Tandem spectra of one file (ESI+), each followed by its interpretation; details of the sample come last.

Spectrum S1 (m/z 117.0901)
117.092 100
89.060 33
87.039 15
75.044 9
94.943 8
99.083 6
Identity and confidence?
Neutral losses: C3H6 to 75.044. By mass alone: 89.060 C4H9O2+, 75.044 C3H7O2+. Possible markers: 89.060 (polyethylene glycol unit). Formula: undetermined. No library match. tR 3.3 min.

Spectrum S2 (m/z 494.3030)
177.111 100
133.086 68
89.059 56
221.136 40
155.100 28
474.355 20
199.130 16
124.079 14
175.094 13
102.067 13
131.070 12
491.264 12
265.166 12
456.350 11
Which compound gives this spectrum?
By mass alone: 133.086 C6H13O3+, 131.070 C6H11O3+, 89.059 C4H9O2+. Possible markers: 133.086 (polyethylene glycol unit), 89.059 (polyethylene glycol unit). Formula: undetermined. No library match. tR 3.3 min.

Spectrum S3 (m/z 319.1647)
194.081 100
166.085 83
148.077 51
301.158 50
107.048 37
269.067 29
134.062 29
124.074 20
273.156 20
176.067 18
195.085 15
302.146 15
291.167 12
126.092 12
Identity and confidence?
Ion C17H23N2O4+, likely [M+H]+ of C17H22N2O4; structure open. tR 3.3 min.

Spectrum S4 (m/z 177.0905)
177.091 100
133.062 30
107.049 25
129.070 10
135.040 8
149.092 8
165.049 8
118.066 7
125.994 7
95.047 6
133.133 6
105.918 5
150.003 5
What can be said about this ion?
The ion is C11H13O2+. tR 3.3 min.

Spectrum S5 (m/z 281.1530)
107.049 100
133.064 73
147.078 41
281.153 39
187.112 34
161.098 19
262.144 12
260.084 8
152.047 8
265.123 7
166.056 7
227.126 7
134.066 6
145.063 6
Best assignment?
Ion C19H21O2+, likely [M+H]+ of C19H20O2; structure open. This scan alone may not settle the call. Estimated probability 0.70. tR 3.3 min.
Assigned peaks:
  281.153: C19H21O2+ (precursor)
  187.112: C13H15O+ (loss of C6H6O)
  133.064: C9H9O+
  107.049: C7H7O+

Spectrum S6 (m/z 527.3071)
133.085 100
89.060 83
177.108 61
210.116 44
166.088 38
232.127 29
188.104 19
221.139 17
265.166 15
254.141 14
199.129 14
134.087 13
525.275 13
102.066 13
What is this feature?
Ion formula probably C24H47O12+. This scan alone may not settle the call. tR 3.3 min.

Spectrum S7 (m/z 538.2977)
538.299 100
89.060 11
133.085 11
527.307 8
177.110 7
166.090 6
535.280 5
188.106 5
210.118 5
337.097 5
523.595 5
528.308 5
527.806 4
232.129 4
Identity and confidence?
Ion formula probably C26H45NNaO9+. Another ion of the same compound would help confirm this. tR 3.3 min.

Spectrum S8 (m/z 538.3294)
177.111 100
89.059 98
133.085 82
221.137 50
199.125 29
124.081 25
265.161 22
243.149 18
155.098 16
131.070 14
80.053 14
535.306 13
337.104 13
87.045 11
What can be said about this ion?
By mass alone: 89.059 C4H9O2+. Possible markers: 89.059 (polyethylene glycol unit). Formula: undetermined. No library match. tR 3.4 min.

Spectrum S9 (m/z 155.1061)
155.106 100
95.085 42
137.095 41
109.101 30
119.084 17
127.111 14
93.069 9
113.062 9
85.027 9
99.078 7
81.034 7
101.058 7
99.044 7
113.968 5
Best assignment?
Ion C9H15O2+, likely [M+H]+ of C9H14O2; structure open. Estimated probability 0.89. tR 3.4 min.
Candidates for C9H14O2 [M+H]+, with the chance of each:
  0.13 5-pent-1-enyloxolan-2-one, CCCC=CC1CCC(=O)O1
  0.04 5-(3-methylbut-1-enyl)oxolan-2-one, CC(C)C=CC1CCC(=O)O1
  0.83 not listed
Assigned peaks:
  155.106: C9H15O2+ (precursor)
  137.095: C9H13O+ (loss of H2O)
  127.111: C8H15O+ (loss of CO)
  109.101: C8H13+ (loss of CH2O2)
  99.044: C5H7O2+ (loss of C4H8)
  95.085: C7H11+ (loss of C2H4O2)
  93.069: C7H9+ (loss of C2H6O2)
  85.027: C4H5O2+ (loss of C5H10)
  81.034: C5H5O+ (loss of C4H10O)

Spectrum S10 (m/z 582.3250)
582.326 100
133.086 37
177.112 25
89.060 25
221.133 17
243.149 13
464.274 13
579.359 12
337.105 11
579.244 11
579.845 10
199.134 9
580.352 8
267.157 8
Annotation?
Ion formula probably C28H49NNaO10+. Another ion of the same compound would help confirm this. tR 3.4 min.

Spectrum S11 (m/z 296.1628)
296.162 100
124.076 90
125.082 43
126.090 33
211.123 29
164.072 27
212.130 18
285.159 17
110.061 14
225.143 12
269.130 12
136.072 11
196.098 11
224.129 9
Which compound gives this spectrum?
Ion formula probably C19H22NO2+. This scan alone may not settle the call. tR 3.5 min.

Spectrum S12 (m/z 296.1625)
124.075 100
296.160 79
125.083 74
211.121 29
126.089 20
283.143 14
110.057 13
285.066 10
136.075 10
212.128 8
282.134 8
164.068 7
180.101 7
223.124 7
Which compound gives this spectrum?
By mass alone: 136.075 C8H10NO+, 124.075 C7H10NO+. Candidate ion formulas, none certain: C12H27NO5P+, score 0.18. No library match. tR 3.5 min.

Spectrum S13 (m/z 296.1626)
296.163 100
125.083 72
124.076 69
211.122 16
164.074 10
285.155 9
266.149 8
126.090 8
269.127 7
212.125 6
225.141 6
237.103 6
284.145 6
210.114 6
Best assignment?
Ion formula probably C19H22NO2+. This scan alone may not settle the call. tR 3.5 min.

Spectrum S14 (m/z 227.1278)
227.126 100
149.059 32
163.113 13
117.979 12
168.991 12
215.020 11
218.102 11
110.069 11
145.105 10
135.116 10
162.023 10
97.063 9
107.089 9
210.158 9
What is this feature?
The ion is C12H19O4+. tR 3.5 min.

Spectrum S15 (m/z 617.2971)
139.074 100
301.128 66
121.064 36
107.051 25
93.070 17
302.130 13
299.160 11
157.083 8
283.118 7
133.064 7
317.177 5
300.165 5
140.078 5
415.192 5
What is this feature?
Ion formula probably C33H45O11+. Estimated probability 0.71. tR 3.6 min.
Assigned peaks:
  415.192: C20H31O9+
  301.128: C14H21O7+
  139.074: C8H11O2+
  133.064: C9H9O+
  121.064: C8H9O+
  93.070: C7H9+

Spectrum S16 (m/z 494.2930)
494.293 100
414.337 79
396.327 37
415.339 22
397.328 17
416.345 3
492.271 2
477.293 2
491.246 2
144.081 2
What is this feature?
Ion formula probably C27H44NO5S+. This scan alone may not settle the call. tR 3.6 min.

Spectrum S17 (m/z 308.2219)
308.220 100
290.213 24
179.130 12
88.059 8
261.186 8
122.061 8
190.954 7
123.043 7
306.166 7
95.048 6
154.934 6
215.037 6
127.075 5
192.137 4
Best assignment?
Ion C18H30NO3+, likely [M+H]+ of C18H29NO3; structure open. tR 3.6 min.

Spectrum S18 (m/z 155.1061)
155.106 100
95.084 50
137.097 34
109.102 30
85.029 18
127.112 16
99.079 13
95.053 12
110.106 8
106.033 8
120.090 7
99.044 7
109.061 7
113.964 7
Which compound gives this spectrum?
The ion is C9H15O2+. This scan alone may not settle the call. tR 3.6 min.

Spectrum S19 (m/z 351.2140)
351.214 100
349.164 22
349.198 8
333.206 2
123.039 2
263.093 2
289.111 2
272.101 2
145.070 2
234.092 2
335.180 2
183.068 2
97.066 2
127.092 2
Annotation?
Ion formula probably C18H32NaO5+. This scan alone may not settle the call. tR 3.6 min.

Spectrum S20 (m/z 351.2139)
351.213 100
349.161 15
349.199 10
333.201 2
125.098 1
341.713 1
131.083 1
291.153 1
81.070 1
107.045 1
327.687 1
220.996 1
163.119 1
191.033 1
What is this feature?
Ion formula probably C18H32NaO5+. This scan alone may not settle the call. tR 3.6 min.

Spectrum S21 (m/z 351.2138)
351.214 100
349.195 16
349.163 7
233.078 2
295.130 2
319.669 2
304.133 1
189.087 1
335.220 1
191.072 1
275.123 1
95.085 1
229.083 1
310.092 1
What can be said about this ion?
Ion formula probably C18H32NaO5+. tR 3.6 min.

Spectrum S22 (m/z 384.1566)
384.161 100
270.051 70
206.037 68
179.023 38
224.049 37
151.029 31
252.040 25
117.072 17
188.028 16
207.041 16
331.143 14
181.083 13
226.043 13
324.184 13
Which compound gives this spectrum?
Formula: undetermined. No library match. tR 3.7 min.

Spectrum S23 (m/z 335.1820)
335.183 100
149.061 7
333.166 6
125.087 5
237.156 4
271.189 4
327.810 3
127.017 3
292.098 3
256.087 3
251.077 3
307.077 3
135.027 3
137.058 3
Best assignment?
Ion formula probably C17H28NaO5+. Another ion of the same compound would help confirm this. tR 3.7 min.

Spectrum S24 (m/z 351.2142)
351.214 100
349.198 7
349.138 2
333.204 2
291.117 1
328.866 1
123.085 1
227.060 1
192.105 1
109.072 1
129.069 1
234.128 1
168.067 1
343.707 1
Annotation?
Ion formula probably C18H32NaO5+. This scan alone may not settle the call. tR 3.7 min.

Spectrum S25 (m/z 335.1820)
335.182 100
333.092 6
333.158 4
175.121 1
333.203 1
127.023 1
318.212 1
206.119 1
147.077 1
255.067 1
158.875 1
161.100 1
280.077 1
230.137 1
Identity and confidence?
Ion formula probably C17H28NaO5+. Another ion of the same compound would help confirm this. tR 3.7 min.

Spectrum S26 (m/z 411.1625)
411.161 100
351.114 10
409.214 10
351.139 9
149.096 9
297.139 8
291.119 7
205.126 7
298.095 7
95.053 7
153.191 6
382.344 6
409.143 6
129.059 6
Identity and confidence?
Ion formula probably C18H28NaO9+. This scan alone may not settle the call. tR 3.8 min.

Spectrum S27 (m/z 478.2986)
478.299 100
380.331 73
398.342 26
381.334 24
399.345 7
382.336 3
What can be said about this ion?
Ion formula probably C27H44NO4S+. Class: Steroids and steroid derivatives. Estimated probability 0.63. tR 3.8 min.
Assigned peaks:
  478.299: C27H44NO4S+ (precursor)
  398.342: C27H44NO+ (loss of SO3)
  380.331: C27H42N+ (loss of H2O4S)

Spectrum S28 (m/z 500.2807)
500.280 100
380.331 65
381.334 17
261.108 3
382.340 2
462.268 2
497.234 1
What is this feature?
Ion formula probably C27H43NNaO4S+. tR 3.8 min.

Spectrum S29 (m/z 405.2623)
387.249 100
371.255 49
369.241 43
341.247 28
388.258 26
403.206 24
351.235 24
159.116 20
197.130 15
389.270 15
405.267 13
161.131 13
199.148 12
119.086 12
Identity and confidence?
Ion C24H37O5+, likely [M+H]+ of C24H36O5; structure open. tR 3.8 min.

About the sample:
Source: Homo sapiens
MS platform: maXis
Preparation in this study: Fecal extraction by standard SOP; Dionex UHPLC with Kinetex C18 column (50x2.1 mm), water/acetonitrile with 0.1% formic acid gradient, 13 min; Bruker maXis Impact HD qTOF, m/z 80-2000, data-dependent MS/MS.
Sample metadata: material: feces
Project: Danone fermentation study
Accession: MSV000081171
